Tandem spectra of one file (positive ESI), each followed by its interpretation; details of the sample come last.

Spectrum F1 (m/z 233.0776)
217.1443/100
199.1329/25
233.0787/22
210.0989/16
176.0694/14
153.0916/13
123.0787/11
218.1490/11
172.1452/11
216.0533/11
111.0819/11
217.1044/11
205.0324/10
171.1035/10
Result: Small ions: 153.0916 C9H13O2+. RT = 4.4 min

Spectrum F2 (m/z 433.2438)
245.1383/100 [C12H21O5+]
227.1302/58
415.2315/46 [C21H35O8+ (loss of H2O)]
125.0952/32 [C8H13O+]
433.2495/22
189.1127/19 [C9H17O4+]
171.1012/15 [C9H15O3+]
97.1018/15 [C7H13+]
397.2222/13 [C21H33O7+ (loss of 2 H2O)]
259.1575/12
398.2177/11
416.2381/11
228.1288/10
246.1425/9
Result: Best ion formula, uncertain: C21H37O9+. RT = 4.4 min

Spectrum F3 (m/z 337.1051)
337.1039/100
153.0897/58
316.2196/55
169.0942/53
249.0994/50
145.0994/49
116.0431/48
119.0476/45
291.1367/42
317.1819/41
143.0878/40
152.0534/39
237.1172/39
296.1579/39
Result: Best ion formula, uncertain: C18H18NaO5+. Another ion of the same compound would help confirm this. Much of the strong signal is not assigned to this ion. RT = 4.5 min

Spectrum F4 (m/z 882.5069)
674.2419/100
227.1272/96 [C12H19O4+]
433.2478/56
171.1017/54 [C9H15O3+]
477.1539/50 [C27H25O8+]
179.1373/46
429.2922/46
790.2098/46
565.2860/44 [C26H45O13+]
461.2520/43 [C26H37O7+]
451.2353/43 [C27H33NO5+•]
723.2950/41
367.2359/41 [C20H33NO5+•]
397.2159/40 [C28H29O2+]
Result: Composition C42H76NO18+; not identified further. Another ion of the same compound would help confirm this. RT = 4.5 min

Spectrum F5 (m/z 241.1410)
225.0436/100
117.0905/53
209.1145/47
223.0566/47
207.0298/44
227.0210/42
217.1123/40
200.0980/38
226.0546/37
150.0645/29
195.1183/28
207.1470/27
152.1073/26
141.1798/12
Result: Precursor loses CH4O to 209.1145. RT = 4.6 min

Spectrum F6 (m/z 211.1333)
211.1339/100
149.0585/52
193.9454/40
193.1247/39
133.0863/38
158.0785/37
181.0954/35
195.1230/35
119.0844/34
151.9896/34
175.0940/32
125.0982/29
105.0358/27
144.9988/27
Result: Best ion formula, uncertain: C12H19O3+. Much of the strong signal is not assigned to this ion. RT = 4.6 min

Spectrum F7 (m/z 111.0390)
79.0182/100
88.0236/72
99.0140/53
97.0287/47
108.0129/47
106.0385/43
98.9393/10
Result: No confident match or formula. RT = 4.6 min

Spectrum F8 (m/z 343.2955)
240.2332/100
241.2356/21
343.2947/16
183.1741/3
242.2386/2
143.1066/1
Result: Composition C19H39N2O3+; not identified further. RT = 4.8 min

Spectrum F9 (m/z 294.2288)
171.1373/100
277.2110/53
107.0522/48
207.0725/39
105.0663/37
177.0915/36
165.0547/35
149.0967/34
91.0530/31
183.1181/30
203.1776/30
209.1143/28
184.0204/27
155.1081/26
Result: Not annotated. RT = 4.8 min

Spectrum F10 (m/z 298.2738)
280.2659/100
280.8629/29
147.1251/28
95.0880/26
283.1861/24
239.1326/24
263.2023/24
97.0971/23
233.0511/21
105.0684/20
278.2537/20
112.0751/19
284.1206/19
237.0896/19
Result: Best ion formula, uncertain: C18H36NO2+. Much of the strong signal is not assigned to this ion. RT = 5.0 min

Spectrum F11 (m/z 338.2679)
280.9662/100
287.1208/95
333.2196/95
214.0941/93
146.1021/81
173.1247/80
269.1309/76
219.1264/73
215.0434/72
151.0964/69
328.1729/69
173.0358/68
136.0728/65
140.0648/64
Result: Best ion formula, uncertain: C18H37NNaO3+. Another ion of the same compound would help confirm this. Much of the strong signal is not assigned to this ion. RT = 5.0 min

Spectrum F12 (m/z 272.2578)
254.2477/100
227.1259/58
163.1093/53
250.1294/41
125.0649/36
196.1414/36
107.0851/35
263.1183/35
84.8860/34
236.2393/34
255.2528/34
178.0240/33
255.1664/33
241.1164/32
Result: Composition C16H34NO2+; not identified further. This scan alone may not settle the call. Much of the strong signal is not assigned to this ion. RT = 5.1 min

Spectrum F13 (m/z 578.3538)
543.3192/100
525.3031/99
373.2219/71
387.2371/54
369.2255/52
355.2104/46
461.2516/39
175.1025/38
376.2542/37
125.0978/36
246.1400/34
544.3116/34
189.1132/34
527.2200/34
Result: Best ion formula, uncertain: C28H52NO11+. Another ion of the same compound would help confirm this. RT = 5.1 min

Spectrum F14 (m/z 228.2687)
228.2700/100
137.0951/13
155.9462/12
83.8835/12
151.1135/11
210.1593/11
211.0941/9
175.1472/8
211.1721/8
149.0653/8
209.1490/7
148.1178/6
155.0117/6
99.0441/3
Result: Best ion formula, uncertain: C15H34N+. RT = 5.2 min

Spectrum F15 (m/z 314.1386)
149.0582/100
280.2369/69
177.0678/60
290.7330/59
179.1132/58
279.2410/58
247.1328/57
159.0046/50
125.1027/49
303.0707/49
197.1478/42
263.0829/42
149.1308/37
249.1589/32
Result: Best ion formula, uncertain: C18H20NO4+. Another ion of the same compound would help confirm this. Much of the strong signal is not assigned to this ion. RT = 5.2 min

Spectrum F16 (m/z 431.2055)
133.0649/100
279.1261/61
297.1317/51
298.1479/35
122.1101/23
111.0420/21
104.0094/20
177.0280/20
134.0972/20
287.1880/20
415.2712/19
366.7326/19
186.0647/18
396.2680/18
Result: Best ion formula, uncertain: C24H31O7+. This scan alone may not settle the call. Much of the strong signal is not assigned to this ion. RT = 5.3 min

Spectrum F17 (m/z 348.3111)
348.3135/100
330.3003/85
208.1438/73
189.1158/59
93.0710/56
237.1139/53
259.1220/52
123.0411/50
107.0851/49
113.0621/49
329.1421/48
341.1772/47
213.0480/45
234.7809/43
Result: Precursor loses H2O to 330.3003. Small ions: 107.0851 C8H11+. RT = 5.3 min

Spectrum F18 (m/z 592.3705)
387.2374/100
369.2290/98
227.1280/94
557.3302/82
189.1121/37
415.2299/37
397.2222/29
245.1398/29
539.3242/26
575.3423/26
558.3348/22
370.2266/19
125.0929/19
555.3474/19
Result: Composition C29H54NO11+; not identified further. Another ion of the same compound would help confirm this. RT = 5.3 min

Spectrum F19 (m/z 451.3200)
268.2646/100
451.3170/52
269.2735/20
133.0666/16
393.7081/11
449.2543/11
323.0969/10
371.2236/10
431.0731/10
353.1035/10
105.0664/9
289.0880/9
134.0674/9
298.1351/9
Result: Small ions: 105.0664 C3H9N2O2+. RT = 5.3 min

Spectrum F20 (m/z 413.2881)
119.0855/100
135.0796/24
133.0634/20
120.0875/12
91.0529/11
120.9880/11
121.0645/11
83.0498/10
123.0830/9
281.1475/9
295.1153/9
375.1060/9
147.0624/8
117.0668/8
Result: Small ions: 121.0645 C8H9O+, 119.0855 C9H11+, 83.0498 C5H7O+. RT = 5.4 min

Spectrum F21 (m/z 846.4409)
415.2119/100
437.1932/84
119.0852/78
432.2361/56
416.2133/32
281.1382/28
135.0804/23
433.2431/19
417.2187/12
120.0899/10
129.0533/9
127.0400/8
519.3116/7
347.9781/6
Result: Small ions: 135.0804 C9H11O+, 119.0852 C9H11+. RT = 5.4 min

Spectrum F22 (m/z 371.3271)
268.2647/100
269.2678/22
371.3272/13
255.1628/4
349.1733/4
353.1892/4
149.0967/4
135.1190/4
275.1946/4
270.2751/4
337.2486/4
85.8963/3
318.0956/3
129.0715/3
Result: Best ion formula, uncertain: C21H43N2O3+. This scan alone may not settle the call. RT = 5.4 min

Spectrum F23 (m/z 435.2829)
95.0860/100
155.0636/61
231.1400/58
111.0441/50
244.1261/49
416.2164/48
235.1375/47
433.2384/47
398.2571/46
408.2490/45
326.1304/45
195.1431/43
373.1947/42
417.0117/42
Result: Small ions: 111.0441 C6H7O2+, 95.0860 C7H11+. RT = 5.5 min

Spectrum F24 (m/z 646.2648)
149.0599/100 [C9H9O2+]
315.1244/40 [C21H17NO2+•]
337.1033/37
332.1480/21 [C18H22NO5+]
150.0610/14
316.1272/12
333.1559/6
151.0637/4
127.0827/3
197.1701/3
290.1298/3
269.2612/3
364.2585/3
227.1265/3
Result: Best ion formula, uncertain: C36H40NO10+. Another ion of the same compound would help confirm this. RT = 5.6 min

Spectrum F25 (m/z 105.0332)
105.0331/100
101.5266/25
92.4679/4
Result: Best ion formula, uncertain: C7H5O+. Possibly formed in the source. RT = 5.6 min

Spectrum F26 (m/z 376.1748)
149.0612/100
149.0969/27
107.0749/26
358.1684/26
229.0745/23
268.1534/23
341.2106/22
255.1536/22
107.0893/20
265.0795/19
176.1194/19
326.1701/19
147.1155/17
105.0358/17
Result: Composition C20H26NO6+; not identified further. This scan alone may not settle the call. Much of the strong signal is not assigned to this ion. RT = 5.7 min

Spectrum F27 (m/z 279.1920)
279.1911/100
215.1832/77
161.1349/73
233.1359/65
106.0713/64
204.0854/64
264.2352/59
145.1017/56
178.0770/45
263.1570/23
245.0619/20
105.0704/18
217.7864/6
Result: Unassigned. RT = 5.8 min

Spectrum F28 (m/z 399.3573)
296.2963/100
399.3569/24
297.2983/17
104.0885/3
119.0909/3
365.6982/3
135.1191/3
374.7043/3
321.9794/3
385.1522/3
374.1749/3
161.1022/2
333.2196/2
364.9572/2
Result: Best ion formula, uncertain: C23H47N2O3+. This scan alone may not settle the call. RT = 6.0 min

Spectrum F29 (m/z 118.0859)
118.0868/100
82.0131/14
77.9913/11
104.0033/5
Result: Best ion formula, uncertain: C5H12NO2+. This scan alone may not settle the call. RT = 6.0 min

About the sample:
Organism: Homo sapiens
MS platform: maXis
Method: C18 reverse phase, ESI positive, maXis
Clinical group: healthy
Material: skin swab
Extract: ethanol-water (1:1)
Title: Metabolites of psoriasis vs healthy skin Pilot study
